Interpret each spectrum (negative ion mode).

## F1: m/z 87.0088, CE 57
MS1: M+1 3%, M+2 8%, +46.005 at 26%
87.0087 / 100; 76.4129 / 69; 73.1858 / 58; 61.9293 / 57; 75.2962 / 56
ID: Tentative composition C3H3O3-. A better scan would help confirm this. Some main peaks are unassigned, so the spectrum may be mixed. Observed at 683 s.

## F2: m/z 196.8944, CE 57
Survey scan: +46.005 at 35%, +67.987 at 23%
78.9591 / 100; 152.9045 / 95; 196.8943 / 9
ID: Reads as inorganic or metal-containing ion. A better scan would help confirm this. Estimated probability 0.78. Observed at 687 s.

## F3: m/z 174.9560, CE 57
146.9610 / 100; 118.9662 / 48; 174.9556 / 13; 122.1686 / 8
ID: Reads as calcium adduct ion (CaC3H3O6-). A better scan would help confirm this. Estimated probability 0.87. Observed at 694 s.

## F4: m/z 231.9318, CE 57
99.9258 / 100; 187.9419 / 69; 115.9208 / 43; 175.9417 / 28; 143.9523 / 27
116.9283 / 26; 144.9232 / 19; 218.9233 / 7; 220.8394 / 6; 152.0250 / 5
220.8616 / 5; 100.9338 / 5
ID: Reads as inorganic or metal-containing ion. Estimated probability 0.80. Observed at 702 s.

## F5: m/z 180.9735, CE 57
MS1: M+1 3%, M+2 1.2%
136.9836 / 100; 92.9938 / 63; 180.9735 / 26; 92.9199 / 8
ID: Reads as inorganic or metal-containing ion. Estimated probability 0.80. Observed at 702 s.

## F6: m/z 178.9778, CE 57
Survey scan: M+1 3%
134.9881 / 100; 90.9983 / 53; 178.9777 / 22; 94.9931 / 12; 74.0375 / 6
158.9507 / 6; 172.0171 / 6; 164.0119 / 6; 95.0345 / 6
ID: Reads as inorganic or metal-containing ion. A better scan would help confirm this. Estimated probability 0.78. Observed at 705 s.

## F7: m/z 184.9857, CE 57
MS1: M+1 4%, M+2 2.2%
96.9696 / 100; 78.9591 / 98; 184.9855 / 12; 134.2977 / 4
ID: [M-H]- of C3H7O7P; best candidate, uncertain: 3-phosphoglyceric acid, O=C(O)C(O)COP(=O)(O)O. Estimated probability 0.59. Observed at 715 s.
Candidates for C3H7O7P [M-H]-, with the chance of each: 3-phosphoglyceric acid, O=C(O)C(O)COP(=O)(O)O (0.59) | 2-phosphoglyceric acid, O=C(O)C(CO)OP(=O)(O)O (0.22) | phosphono 2,3-dihydroxypropanoate, O=C(OP(=O)(O)O)C(O)CO (0.03) | other (0.16)
Peaks: 78.9591 = O3P- | 96.9696 = H2O4P- (loss of C3H4O3) | 184.9855 = precursor

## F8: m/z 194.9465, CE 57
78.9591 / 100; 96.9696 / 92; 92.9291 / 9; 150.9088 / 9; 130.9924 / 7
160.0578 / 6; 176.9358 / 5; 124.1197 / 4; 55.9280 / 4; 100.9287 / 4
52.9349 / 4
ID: Reads as inorganic or metal-containing ion. Estimated probability 0.80. Observed at 715 s.

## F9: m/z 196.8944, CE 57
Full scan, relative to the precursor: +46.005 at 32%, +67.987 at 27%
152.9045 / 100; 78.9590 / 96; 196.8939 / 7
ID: Reads as inorganic or metal-containing ion. A better scan would help confirm this. Estimated probability 0.78. Observed at 721 s.

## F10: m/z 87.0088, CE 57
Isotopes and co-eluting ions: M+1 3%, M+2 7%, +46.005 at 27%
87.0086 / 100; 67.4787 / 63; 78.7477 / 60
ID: The ion is C3H3O3-. A better scan would help confirm this. Some main peaks are unassigned, so the spectrum may be mixed. Observed at 721 s.

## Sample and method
Species: Homo sapiens
Instrument: Thermo Q Exactive HF hybrid Orbitrap
Study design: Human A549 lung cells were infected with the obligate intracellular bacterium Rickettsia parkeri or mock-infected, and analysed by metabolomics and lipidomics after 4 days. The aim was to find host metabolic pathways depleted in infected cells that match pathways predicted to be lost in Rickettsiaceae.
Time: 4 days
Strain: A549
Treatment: mock infection (DMEM only)
Material: A549 cells
Run details: genotype: Human
Data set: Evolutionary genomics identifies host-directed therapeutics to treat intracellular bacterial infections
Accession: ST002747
